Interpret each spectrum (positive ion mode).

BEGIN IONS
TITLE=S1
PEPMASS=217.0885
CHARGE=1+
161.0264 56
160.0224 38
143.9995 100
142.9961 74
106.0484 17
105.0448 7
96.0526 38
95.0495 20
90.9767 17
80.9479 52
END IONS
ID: Mass differences fit C4H8 to 161.0264. Small ions: 95.0495 C6H7O+. Retention 0.8 min. Energy setting: 30.

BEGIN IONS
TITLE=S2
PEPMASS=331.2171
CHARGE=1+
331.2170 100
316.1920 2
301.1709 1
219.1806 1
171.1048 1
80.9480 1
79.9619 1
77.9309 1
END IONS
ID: Tentative composition C23H27N2+. Retention 0.8 min. Energy setting: 30.

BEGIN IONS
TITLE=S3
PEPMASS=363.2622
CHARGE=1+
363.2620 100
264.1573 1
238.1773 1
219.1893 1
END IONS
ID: [M+Na]+ of C19H36N2O3; a weak lead is CUDA (internal standard), O=C(O)CCCCCCCCCCCNC(=O)NC1CCCCC1 or something close to it. A better scan would help confirm this. Confidence 0.68. Retention 0.7 min. Energy setting: 30.
Structure candidates for C19H36N2O3 [M+Na]+, most likely first: CUDA (internal standard), O=C(O)CCCCCCCCCCCNC(=O)NC1CCCCC1 14%; methyl 11-(cyclohexylcarbamoylamino)undecanoate, COC(=O)CCCCCCCCCCNC(=O)NC1CCCCC1 4%; other 82%
Peak assignments: 238.1773 = C12H25NNaO2+; 264.1573 = C13H23NNaO3+ (loss of C6H13N); 363.2620 = C19H36N2NaO3+ precursor

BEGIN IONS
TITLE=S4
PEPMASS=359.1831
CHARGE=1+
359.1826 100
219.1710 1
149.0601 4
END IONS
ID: Composition C19H28NaO5+; not identified further. Another ion of the same compound would help confirm this. Confidence 0.91. Retention 0.7 min. Energy setting: 30.
Peak assignments: 149.0601 = C9H9O2+; 359.1826 = C19H28NaO5+ precursor

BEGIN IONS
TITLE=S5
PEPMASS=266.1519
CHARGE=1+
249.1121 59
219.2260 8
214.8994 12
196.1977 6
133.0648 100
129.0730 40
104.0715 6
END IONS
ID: Likely siloxane background ion. A better scan would help confirm this. Confidence 0.93. Retention 0.6 min. Energy setting: 30.

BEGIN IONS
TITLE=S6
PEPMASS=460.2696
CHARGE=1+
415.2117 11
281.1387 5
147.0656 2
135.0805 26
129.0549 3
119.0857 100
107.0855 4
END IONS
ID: Tentative composition C26H38NO6+. A better scan would help confirm this. Confidence 0.80. Retention 0.7 min. Energy setting: 30.
Peak assignments: 107.0855 = C8H11+; 119.0857 = C9H11+; 135.0805 = C9H11O+; 281.1387 = C15H21O5+; 415.2117 = C24H31O6+ (loss of C2H7N)

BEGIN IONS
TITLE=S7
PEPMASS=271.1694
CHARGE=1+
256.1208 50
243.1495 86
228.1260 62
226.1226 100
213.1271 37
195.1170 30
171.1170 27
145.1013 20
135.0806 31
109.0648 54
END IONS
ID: Tentative composition C18H23O2+. Retention 0.7 min. Energy setting: 30.

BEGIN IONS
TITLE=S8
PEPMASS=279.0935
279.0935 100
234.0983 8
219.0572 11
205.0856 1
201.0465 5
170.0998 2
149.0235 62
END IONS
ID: Composition C18H16OP+; not identified further. The spectrum may be mixed. Retention 0.6 min. Energy setting: 30.

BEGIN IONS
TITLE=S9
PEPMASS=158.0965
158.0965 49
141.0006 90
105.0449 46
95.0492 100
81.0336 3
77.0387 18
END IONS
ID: Small ions: 77.0387 C6H5+. The spectrum may be mixed. Retention 0.5 min. Energy setting: 30.

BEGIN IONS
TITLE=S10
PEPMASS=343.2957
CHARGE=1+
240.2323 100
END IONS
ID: Composition C19H39N2O3+; not identified further. Likely class: Carboxylic acids and derivatives. A better scan would help confirm this. Confidence 0.98. Retention 0.6 min. Energy setting: 30.
Peak assignments: 240.2323 = C15H30NO+

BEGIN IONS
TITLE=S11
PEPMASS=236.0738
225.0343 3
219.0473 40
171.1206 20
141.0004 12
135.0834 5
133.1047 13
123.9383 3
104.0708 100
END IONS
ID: Tentative composition C12H14NO2S+. Another ion of the same compound would help confirm this. Confidence 0.87. Retention 0.8 min. Energy setting: 30.
Peak assignments: 141.0004 = C6H5O2S+ (loss of C6H9N); 219.0473 = C12H11O2S+ (loss of NH3)

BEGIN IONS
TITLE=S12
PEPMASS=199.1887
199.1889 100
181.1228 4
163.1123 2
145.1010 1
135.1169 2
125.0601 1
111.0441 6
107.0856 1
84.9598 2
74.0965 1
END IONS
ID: Tentative composition C12H24NO+. The selected precursor is its M+1 isotope peak. Retention 0.6 min. Energy setting: 30.

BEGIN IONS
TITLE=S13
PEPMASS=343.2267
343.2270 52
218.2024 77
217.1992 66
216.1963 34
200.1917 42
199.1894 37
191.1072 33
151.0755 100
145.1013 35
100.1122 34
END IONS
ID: Tentative composition C22H31O3+. Confidence 0.53. The spectrum may be mixed. Retention 0.7 min. Energy setting: 30.
Peak assignments: 145.1013 = C11H13+; 151.0755 = C9H11O2+; 191.1072 = C12H15O2+; 218.2024 = C16H26+•; 343.2270 = C22H31O3+ precursor

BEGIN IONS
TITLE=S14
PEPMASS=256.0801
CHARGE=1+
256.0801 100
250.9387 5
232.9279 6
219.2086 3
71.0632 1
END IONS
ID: Composition C10H19NNaOS2+; not identified further. Another ion of the same compound would help confirm this. Retention 0.6 min. Energy setting: 30.

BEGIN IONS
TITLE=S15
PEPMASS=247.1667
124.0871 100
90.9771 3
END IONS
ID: Tentative composition C12H19N6+. Confidence 0.74. Retention 0.8 min. Energy setting: 30.
Peak assignments: 124.0871 = C6H10N3+

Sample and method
Sample origin: Arabidopsis thaliana
Mass spectrometer: Thermo Q Exactive HF hybrid Orbitrap
Sample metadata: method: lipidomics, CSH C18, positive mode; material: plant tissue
Data set: Arabidopsis Nit1 knockout metabolomics
Repository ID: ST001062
